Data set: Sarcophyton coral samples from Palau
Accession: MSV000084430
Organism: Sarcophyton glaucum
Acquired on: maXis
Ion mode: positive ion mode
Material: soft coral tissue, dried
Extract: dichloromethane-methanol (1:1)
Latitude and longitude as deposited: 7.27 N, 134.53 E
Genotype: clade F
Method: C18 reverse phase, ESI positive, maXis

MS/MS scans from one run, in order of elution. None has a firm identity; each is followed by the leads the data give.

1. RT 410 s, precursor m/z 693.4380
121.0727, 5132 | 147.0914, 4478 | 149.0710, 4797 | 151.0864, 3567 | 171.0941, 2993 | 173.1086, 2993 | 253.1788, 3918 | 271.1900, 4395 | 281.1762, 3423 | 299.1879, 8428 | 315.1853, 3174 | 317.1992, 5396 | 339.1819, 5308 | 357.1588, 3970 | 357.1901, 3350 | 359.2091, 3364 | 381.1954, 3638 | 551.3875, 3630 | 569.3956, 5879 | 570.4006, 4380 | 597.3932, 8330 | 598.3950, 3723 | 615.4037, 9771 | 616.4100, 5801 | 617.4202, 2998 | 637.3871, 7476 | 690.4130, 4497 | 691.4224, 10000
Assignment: Best ion formula, uncertain: C42H61O8+. A better scan would help confirm this.

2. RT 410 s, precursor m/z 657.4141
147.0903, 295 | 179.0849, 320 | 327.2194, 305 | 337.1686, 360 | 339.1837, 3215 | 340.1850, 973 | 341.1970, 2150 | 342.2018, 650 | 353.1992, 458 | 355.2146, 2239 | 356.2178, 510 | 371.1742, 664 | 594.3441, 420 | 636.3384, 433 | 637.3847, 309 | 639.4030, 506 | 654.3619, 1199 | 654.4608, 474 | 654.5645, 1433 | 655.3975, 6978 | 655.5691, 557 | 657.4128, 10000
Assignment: No formula scored well. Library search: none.

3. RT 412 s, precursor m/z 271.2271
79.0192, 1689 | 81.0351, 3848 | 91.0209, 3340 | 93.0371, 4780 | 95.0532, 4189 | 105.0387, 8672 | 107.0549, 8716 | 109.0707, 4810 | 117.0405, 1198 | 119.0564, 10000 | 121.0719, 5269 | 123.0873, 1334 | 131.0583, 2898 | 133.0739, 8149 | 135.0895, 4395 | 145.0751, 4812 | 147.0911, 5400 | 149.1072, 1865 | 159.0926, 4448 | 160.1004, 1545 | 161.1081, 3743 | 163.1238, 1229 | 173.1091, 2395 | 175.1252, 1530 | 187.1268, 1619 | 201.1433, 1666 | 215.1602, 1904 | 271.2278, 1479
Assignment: No formula scored well. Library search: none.

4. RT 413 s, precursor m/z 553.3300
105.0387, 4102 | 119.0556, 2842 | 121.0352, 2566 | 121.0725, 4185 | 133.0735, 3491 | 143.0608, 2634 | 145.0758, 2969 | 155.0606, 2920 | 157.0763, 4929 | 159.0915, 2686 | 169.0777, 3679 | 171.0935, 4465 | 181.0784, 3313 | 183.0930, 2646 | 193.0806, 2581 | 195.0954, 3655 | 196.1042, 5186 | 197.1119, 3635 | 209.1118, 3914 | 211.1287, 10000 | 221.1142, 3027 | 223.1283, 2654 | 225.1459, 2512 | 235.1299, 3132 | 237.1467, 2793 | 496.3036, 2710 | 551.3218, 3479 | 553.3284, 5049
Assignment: Small ions: 157.0763 C10H9N2+, 145.0758 C9H9N2+, 143.0608 C9H7N2+. No formula scored well. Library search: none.

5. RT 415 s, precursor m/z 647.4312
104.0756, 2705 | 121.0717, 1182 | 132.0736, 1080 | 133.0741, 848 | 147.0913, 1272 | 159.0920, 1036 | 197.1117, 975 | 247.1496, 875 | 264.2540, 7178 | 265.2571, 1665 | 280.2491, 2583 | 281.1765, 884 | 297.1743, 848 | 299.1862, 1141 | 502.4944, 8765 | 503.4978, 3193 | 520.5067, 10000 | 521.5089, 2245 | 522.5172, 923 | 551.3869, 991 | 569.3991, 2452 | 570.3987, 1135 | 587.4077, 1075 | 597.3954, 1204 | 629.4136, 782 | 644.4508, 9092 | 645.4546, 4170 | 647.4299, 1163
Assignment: Losses from the precursor: C2H4O2 to 587.4077. No formula scored well. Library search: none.

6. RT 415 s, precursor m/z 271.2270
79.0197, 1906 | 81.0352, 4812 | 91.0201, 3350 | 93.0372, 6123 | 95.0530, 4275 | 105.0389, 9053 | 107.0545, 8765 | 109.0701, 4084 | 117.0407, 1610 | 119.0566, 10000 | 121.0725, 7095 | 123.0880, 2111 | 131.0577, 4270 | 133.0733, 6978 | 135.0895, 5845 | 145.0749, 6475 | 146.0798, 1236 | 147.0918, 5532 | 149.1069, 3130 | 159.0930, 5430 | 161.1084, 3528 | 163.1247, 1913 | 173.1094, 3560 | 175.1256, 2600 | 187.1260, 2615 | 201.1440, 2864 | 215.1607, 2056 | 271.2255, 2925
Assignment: No formula scored well. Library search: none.

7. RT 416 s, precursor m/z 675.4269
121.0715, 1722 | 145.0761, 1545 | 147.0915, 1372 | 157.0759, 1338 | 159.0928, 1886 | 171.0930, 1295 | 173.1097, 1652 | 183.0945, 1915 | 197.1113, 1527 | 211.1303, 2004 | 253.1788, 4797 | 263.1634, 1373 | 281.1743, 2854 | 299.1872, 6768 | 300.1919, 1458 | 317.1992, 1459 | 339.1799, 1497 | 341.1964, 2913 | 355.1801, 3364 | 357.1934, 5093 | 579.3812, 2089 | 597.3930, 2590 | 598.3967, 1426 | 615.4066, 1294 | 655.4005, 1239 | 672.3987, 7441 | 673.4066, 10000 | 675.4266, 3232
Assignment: Best ion formula, uncertain: C42H59O7+. A better scan would help confirm this.

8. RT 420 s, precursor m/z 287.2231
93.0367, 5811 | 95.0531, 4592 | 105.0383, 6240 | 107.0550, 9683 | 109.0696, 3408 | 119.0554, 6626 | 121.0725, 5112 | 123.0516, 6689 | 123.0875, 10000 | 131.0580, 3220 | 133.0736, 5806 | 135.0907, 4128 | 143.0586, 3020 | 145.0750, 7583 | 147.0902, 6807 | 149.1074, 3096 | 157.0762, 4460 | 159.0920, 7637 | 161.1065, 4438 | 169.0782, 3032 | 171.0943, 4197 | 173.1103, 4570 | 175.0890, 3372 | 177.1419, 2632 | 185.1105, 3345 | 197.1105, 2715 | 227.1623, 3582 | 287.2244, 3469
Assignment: Small ions: 157.0762 C10H9N2+, 149.1074 C9H13N2+. No formula scored well. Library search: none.
